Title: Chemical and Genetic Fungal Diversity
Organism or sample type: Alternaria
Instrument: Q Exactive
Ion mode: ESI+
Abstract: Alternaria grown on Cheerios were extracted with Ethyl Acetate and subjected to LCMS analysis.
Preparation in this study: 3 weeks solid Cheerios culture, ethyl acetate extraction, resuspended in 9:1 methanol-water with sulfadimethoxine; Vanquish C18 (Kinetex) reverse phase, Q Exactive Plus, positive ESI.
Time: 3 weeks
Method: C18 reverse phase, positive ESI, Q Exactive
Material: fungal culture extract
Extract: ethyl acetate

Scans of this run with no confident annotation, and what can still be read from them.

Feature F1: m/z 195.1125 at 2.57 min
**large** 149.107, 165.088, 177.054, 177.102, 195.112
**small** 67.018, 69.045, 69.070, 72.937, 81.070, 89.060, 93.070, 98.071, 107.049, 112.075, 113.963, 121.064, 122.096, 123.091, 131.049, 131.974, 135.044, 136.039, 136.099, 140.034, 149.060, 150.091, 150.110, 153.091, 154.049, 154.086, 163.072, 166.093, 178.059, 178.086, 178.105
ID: The ion is C10H15N2O2+.
Peaks: 195.112 C10H15N2O2+ precursor; 178.086 C10H12NO2+; 177.102 C10H13N2O+; 150.091 C9H12NO+; 149.107 C9H13N2+; 149.060 C9H9O2+; 136.039 C7H6NO2+; 135.044 C8H7O2+; 123.091 C7H11N2+
Ranked candidates for C10H14N2O2 [M+H]+: 0.11 3-ethyl-4-(1H-imidazol-5-ylmethyl)oxolan-2-one, CCC1C(=O)OCC1Cc1cnc[nH]1; 0.07 Laccarin, CC(O)=C1C(O)=NC2C1=NCCC2C; 0.04 3-(4,5,6,7-tetrahydro-1H-benzimidazol-2-yl)propanoic acid, O=C(O)CCc1nc2c([nH]1)CCCC2; 0.78 none of these

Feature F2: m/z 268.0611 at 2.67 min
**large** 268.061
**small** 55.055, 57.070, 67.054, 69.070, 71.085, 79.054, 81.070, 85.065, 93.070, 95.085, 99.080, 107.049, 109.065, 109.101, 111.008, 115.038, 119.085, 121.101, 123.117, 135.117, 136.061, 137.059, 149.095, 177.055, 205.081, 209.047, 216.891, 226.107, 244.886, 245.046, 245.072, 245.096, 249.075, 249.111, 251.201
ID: Ion C10H15NNaO4S+, likely [M+Na]+ of C10H15NO4S; structure open. This ion alone may not settle the call.
Peaks: 268.061 C10H15NNaO4S+ precursor; 177.055 C10H9O3+; 137.059 C8H9O2+; 135.117 C10H15+; 123.117 C9H15+; 121.101 C9H13+; 119.085 C9H11+; 115.038 C5H7O3+; 111.008 C5H3O3+; 109.101 C8H13+; 109.065 C7H9O+; 107.049 C7H7O+; 99.080 C6H11O+; 95.085 C7H11+; 93.070 C7H9+; 85.065 C5H9O+; 81.070 C6H9+; 79.054 C6H7+; 71.085 C5H11+; 69.070 C5H9+; 67.054 C5H7+; 57.070 C4H9+; 55.055 C4H7+

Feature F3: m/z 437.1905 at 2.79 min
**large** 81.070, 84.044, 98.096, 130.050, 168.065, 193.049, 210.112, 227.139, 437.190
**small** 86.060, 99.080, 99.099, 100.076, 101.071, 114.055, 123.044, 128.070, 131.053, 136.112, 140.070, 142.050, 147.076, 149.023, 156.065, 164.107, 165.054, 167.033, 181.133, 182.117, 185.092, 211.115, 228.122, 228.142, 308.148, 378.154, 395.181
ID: Formula candidates: C21H29N2O8+ 0.69. Under C21H29N2O8+: fragments: 395.181 C19H27N2O7+, 228.122 C11H18NO4+, 227.139 C11H19N2O3+, 210.112 C11H16NO3+, 193.049 C10H9O4+, 185.092 C8H13N2O3+, 182.117 C10H16NO2+, 181.133 C10H17N2O+, 168.065 C8H10NO3+, 165.054 C9H9O3+, 156.065 C7H10NO3+, 149.023 C8H5O3+, 147.076 C5H11N2O3+, 142.050 C6H8NO3+, 130.050 C5H8NO3+, 123.044 C7H7O2+, 114.055 C5H8NO2+, 101.071 C4H9N2O+, 98.096 C6H12N+, 84.044 C4H6NO+, 81.070 C6H9+.

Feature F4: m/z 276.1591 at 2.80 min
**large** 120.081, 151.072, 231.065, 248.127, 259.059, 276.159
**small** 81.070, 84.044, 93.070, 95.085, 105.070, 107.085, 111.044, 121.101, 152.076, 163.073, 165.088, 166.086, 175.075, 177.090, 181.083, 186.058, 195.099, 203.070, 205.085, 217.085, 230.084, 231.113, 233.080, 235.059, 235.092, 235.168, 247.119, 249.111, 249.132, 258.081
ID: Tentative composition C16H22NO3+.

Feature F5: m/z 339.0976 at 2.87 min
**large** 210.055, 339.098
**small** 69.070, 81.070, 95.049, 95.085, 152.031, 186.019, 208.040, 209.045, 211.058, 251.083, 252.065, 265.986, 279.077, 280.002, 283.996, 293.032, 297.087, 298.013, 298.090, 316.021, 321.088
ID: Ion C13H20N2NaO5S+, likely [M+Na]+ of C13H20N2O5S; structure open. This ion alone may not settle the call.
Peaks: 339.098 C13H20N2NaO5S+ precursor; 321.088 C13H18N2NaO4S+; 297.087 C11H18N2NaO4S+; 279.077 C11H16N2NaO3S+; 252.065 C10H15NNaO3S+; 210.055 C8H13NNaO2S+; 208.040 C8H11NNaO2S+; 152.031 C5H7NNaO3+

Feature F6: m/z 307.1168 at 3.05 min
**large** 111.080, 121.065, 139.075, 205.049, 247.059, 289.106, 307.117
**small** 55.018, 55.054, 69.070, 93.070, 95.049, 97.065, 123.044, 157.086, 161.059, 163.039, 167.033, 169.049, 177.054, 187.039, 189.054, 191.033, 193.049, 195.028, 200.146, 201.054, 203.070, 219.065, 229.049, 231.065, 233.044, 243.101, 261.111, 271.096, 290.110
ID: [M+H]+ of C16H18O6; a weak lead is 12-oxocurvularin, CC1CCC(=O)CCC(=O)c2c(O)cc(O)cc2CC(=O)O1 or something close to it.
Peaks: 307.117 C16H19O6+ precursor; 289.106 C16H17O5+; 271.096 C16H15O4+; 261.111 C15H17O4+; 247.059 C13H11O5+; 243.101 C15H15O3+; 233.044 C12H9O5+; 231.065 C13H11O4+; 229.049 C13H9O4+; 205.049 C11H9O4+; 203.070 C12H11O3+; 193.049 C10H9O4+; 189.054 C11H9O3+; 187.039 C11H7O3+; 177.054 C10H9O3+; 167.033 C8H7O4+; 157.086 C8H13O3+; 139.075 C8H11O2+; 123.044 C7H7O2+; 121.065 C8H9O+; 111.080 C7H11O+; 97.065 C6H9O+; 95.049 C6H7O+; 93.070 C7H9+; 55.018 C3H3O+
Ranked candidates for C16H18O6 [M+H]+: 0.37 12-oxocurvularin, CC1CCC(=O)CCC(=O)c2c(O)cc(O)cc2CC(=O)O1; 0.63 none of these

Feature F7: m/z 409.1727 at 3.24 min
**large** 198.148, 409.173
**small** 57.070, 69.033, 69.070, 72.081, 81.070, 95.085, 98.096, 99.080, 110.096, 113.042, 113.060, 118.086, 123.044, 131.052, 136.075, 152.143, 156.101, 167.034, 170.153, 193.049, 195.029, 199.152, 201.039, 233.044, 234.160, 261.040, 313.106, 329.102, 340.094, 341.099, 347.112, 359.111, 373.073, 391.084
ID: Tentative composition C18H30KN2O6+. This ion alone may not settle the call.
Peaks: 409.173 C18H30KN2O6+ precursor; 198.148 C11H20NO2+; 195.029 C9H7O5+; 193.049 C10H9O4+; 170.153 C10H20NO+; 167.034 C8H7O4+; 156.101 C8H14NO2+; 152.143 C10H18N+; 123.044 C7H7O2+; 110.096 C7H12N+; 81.070 C6H9+; 72.081 C4H10N+

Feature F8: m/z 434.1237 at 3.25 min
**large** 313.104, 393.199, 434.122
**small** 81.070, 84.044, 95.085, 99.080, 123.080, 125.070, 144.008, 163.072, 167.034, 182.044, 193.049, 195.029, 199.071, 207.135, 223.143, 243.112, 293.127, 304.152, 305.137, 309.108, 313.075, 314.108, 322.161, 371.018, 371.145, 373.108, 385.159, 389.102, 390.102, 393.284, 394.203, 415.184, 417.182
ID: Tentative composition C19H25NNaO7S+. A better scan would help confirm this.

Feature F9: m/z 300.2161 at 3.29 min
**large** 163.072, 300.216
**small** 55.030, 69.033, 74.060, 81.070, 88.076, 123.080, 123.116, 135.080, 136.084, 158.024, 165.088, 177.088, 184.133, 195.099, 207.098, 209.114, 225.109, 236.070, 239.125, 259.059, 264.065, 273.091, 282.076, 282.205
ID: Tentative composition C16H30NO4+. This ion alone may not settle the call.

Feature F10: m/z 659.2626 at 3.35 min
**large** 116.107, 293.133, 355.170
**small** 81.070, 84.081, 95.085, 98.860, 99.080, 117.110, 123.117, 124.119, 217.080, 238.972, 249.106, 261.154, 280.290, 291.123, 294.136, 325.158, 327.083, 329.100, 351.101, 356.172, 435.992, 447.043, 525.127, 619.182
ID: Low-mass fragments fit 116.107 C6H14NO+, 81.070 C6H9+.

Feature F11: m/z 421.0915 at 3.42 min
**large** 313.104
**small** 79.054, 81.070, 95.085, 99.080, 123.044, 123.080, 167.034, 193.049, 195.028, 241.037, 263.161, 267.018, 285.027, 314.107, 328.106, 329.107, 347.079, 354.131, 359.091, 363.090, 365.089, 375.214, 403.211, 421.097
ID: Tentative composition C18H22NaO8S+. This ion alone may not settle the call.
Peaks: 421.097 C18H22NaO8S+ precursor; 313.104 C16H18NaO5+; 95.085 C7H11+; 81.070 C6H9+

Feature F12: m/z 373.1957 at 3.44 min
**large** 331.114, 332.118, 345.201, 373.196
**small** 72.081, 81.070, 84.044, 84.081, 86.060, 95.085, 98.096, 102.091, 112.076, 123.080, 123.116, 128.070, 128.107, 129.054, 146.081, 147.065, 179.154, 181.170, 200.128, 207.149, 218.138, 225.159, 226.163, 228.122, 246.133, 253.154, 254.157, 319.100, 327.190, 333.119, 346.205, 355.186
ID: Ion C17H29N2O7+, likely [M+H]+ of C17H28N2O7; structure open.
Peaks: 373.196 C17H29N2O7+ precursor; 355.186 C17H27N2O6+; 345.201 C16H29N2O6+; 253.154 C13H21N2O3+; 246.133 C11H20NO5+; 228.122 C11H18NO4+; 225.159 C12H21N2O2+; 218.138 C10H20NO4+; 207.149 C12H19N2O+; 200.128 C10H18NO3+; 179.154 C11H19N2+; 147.065 C6H11O4+; 146.081 C6H12NO3+; 129.054 C6H9O3+; 128.107 C7H14NO+; 102.091 C5H12NO+; 98.096 C6H12N+; 95.085 C7H11+; 86.060 C4H8NO+; 84.081 C5H10N+; 84.044 C4H6NO+; 72.081 C4H10N+

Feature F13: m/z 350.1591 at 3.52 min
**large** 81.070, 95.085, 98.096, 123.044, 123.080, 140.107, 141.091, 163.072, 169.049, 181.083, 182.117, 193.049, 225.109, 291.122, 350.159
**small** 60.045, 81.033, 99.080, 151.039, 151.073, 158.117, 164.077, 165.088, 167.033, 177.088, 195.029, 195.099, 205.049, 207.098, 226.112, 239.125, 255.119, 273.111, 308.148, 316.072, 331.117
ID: Ion C18H24NO6+, likely [M+H]+ of C18H23NO6; structure open.
Peaks: 350.159 C18H24NO6+ precursor; 308.148 C16H22NO5+; 291.122 C16H19O5+; 273.111 C16H17O4+; 205.049 C11H9O4+; 195.029 C9H7O5+; 193.049 C10H9O4+; 182.117 C10H16NO2+; 169.049 C8H9O4+; 167.033 C8H7O4+; 158.117 C8H16NO2+; 151.039 C8H7O3+; 141.091 C8H13O2+; 140.107 C8H14NO+; 123.080 C8H11O+; 123.044 C7H7O2+; 99.080 C6H11O+; 98.096 C6H12N+; 95.085 C7H11+; 81.070 C6H9+; 81.033 C5H5O+; 60.045 C2H6NO+

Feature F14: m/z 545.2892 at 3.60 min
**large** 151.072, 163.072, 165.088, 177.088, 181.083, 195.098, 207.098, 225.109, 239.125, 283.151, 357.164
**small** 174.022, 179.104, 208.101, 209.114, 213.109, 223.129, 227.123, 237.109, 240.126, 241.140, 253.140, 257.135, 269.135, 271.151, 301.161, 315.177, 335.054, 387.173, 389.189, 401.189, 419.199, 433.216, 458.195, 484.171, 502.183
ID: No confident match or formula.

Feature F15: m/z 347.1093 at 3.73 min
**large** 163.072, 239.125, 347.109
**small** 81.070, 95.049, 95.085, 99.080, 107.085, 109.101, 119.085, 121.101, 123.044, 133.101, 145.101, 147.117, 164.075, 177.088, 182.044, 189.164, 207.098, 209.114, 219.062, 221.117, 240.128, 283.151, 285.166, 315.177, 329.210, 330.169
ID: Tentative composition C16H20NaO7+.
Peaks: 347.109 C16H20NaO7+ precursor; 207.098 C10H16NaO3+; 177.088 C9H14NaO2+; 163.072 C8H12NaO2+
